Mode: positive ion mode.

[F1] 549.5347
549.535=100 C35H69N2O2+ (precursor); 367.370=9 C23H47N2O+; 353.352=24 C22H45N2O+; 341.353=7 C21H45N2O+; 336.326=24 C22H42NO+; 325.321=45 C20H41N2O+; 313.321=44 C19H41N2O+; 311.305=2; 308.294=54 C20H38NO+; 307.309=2; 296.294=56 C19H38NO+; 295.310=3 C19H39N2+; 285.290=36 C17H37N2O+; 285.259=2; 268.263=35 C17H34NO+; 267.279=2; 235.757=2; 200.247=2; 123.118=2; 97.101=3 C7H13+; 95.085=4 C7H11+; 86.097=31 C5H12N+; 81.070=2
-> Tentative composition C35H69N2O2+. Eluted at 483 s.

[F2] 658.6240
613.567=57 C40H73N2O2+ loss of C2H7N; 351.337=77 C22H43N2O+; 336.326=2; 334.310=100 C22H40NO+; 333.325=5 C22H41N2+; 109.101=3; 95.085=4; 81.070=4
-> Tentative composition C42H80N3O2+. Eluted at 484 s.

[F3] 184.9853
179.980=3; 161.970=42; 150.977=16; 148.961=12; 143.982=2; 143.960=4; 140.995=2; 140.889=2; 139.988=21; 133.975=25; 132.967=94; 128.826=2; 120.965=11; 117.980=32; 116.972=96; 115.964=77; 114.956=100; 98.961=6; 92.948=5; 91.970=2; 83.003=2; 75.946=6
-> Likely inorganic or metal-containing ion. Eluted at 486 s.

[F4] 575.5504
575.551=87 C37H71N2O2+ (precursor); 367.368=6 C23H47N2O+; 365.353=20 C23H45N2O+; 351.337=56 C22H43N2O+; 348.327=6 C23H42NO+; 334.310=70 C22H40NO+; 333.326=6 C22H41N2+; 313.321=82 C19H41N2O+; 311.305=5 C19H39N2O+; 296.294=100 C19H38NO+; 123.117=4; 109.101=6 C8H13+; 103.123=4 C5H15N2+; 95.085=11 C7H11+; 89.107=2; 86.097=55 C5H12N+; 83.086=4 C6H11+; 81.070=7 C6H9+
-> Ion C37H71N2O2+, likely [M+H]+ of C37H70N2O2; structure open. A better scan would help confirm this. Eluted at 487 s.
Ranked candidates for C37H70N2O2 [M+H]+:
  14% CCCCCC=CCC=CCCCCCCCC(=O)NCCCCCNC(=O)CCCCCCCCCCCCC (in silico)
  86% not listed

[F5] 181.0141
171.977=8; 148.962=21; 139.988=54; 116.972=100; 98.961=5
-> Likely inorganic or metal-containing ion. Eluted at 491 s.

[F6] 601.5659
601.567=54 C39H73N2O2+ (precursor); 367.368=3; 365.353=29 C23H45N2O+; 363.337=16 C23H43N2O+; 348.326=9 C23H42NO+; 346.311=3; 341.352=21 C21H45N2O+; 339.337=35 C21H43N2O+; 337.322=3; 324.326=9 C21H42NO+; 322.310=14 C21H40NO+; 313.321=4 C19H41N2O+; 109.101=3; 103.123=8 C5H15N2+; 95.085=4; 86.097=100 C5H12N+; 84.081=8 C5H10N+; 81.070=4
-> Ion C39H73N2O2+, likely [M+H]+ of C39H72N2O2; structure open. A better scan would help confirm this. Eluted at 491 s.
Ranked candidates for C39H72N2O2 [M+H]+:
  17% CCCCCC=CCC=CCCCCCCCC(=O)NCCCCCNC(=O)CCCCCCCC=CCCCCCC (in silico)
  83% not listed

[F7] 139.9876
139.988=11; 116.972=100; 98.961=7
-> Likely inorganic or metal-containing ion. A better scan would help confirm this. Eluted at 491 s.

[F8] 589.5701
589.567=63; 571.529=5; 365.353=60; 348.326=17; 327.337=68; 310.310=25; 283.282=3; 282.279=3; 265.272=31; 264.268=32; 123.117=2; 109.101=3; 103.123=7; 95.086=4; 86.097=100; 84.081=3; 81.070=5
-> Small ions: 103.123 C5H15N2+, 86.097 C5H12N+. Commonly read as 86.097 (leucine or isoleucine immonium), though other structures fit. Eluted at 494 s.

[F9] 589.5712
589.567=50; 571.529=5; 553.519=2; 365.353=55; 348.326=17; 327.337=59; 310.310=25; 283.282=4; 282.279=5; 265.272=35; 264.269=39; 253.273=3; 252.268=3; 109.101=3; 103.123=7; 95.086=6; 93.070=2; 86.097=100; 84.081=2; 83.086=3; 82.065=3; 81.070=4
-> Small ions: 103.123 C5H15N2+, 95.086 C7H11+, 86.097 C5H12N+. Commonly read as 86.097 (leucine or isoleucine immonium), though other structures fit. Eluted at 494 s.

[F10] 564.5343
564.536=7 C36H70NO3+ (precursor); 546.525=100 C36H68NO2+ loss of H2O; 528.513=7 C36H66NO+ loss of 2 H2O; 302.304=9 C18H40NO2+; 284.295=49 C18H38NO+; 266.284=30 C18H36N+; 265.272=4; 264.269=3; 254.285=5 C17H36N+; 123.117=2; 111.117=2; 109.101=8 C8H13+; 97.101=6 C7H13+; 95.086=14 C7H11+; 86.097=3; 83.086=8 C6H11+; 81.070=12 C6H9+
-> Tentatively the lipid Cer 36:2;O2 (C36H69NO3, [M+H]+). Eluted at 495 s.

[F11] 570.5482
570.542=11 C35H72NO4+ (precursor); 552.535=98 C35H70NO3+ loss of H2O; 534.524=24 C35H68NO2+ loss of 2 H2O; 326.304=5 C20H40NO2+; 308.294=3; 302.305=5 C18H40NO2+; 298.310=3; 286.275=2; 284.295=39 C18H38NO+; 282.279=12 C18H36NO+; 268.263=7 C17H34NO+; 266.284=27 C18H36N+; 264.268=100 C18H34N+; 254.284=6 C17H36N+; 252.269=8 C17H34N+; 251.237=2; 135.117=2; 123.117=3; 121.101=3; 111.117=3; 109.101=7 C8H13+; 97.101=7 C7H13+; 95.086=14 C7H11+; 93.070=3; 83.086=8 C6H11+; 82.065=4 C5H8N+; 81.070=12 C6H9+; 79.054=2
-> Ion C35H72NO4+, likely [M+H]+ of C35H71NO4; structure open. Eluted at 498 s.

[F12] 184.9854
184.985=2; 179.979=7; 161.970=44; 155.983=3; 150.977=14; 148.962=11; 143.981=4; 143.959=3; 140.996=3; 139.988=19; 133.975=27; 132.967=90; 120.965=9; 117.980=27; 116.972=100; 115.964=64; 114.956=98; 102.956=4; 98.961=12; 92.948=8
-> Likely inorganic or metal-containing ion. Eluted at 499 s.

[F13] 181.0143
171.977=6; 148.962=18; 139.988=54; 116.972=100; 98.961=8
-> Likely inorganic or metal-containing ion. Eluted at 501 s.

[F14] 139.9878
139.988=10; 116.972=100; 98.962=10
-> Likely inorganic or metal-containing ion. Eluted at 502 s.

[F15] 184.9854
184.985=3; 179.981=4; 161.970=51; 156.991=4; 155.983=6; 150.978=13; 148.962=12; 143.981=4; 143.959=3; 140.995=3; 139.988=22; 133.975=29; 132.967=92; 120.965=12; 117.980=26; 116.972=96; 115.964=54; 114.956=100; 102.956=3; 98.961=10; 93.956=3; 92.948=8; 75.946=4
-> Likely inorganic or metal-containing ion. Eluted at 504 s.

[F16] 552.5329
534.524=100 C35H68NO2+ loss of H2O; 516.514=5 C35H66NO+ loss of 2 H2O; 342.356=9; 341.353=7; 325.329=3; 324.326=3; 314.324=10; 313.321=8; 298.310=8 C19H40NO+; 297.297=4; 296.294=3; 288.289=6 C17H38NO2+; 282.278=4; 280.299=5 C19H38N+; 270.279=29 C17H36NO+; 259.123=43; 252.268=19 C17H34N+; 240.269=2; 135.117=2; 123.117=3; 109.101=5 C8H13+; 97.101=5 C7H13+; 95.086=10 C7H11+; 87.100=3; 86.097=24 C5H12N+; 83.086=5 C6H11+; 81.070=7 C6H9+
-> Ion C35H70NO3+, likely [M+H]+ of C35H69NO3; structure open. A better scan would help confirm this. Eluted at 507 s.

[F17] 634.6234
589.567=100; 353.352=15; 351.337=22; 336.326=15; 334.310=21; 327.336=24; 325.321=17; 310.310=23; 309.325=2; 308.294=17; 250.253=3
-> Formula candidates: C40H80N3O2+ 0.17. Mass differences fit C2H7N to 589.567. Eluted at 509 s.

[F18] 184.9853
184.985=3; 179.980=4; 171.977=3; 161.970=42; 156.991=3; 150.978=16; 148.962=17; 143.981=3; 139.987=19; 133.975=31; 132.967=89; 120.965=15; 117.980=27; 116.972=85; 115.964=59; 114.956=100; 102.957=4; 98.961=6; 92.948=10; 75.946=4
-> Likely inorganic or metal-containing ion. Eluted at 512 s.

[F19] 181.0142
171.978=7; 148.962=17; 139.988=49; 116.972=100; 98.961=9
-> Likely inorganic or metal-containing ion. Eluted at 513 s.

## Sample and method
Species: Homo sapiens
Mass spectrometer: Q Exactive
Extract: methanol-water (1:1)
Material: tooth powder
Clinical group: no disease reported
Method: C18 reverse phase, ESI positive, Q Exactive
Dataset: phase2 1000 teeth
Keywords: Teeth, Stains
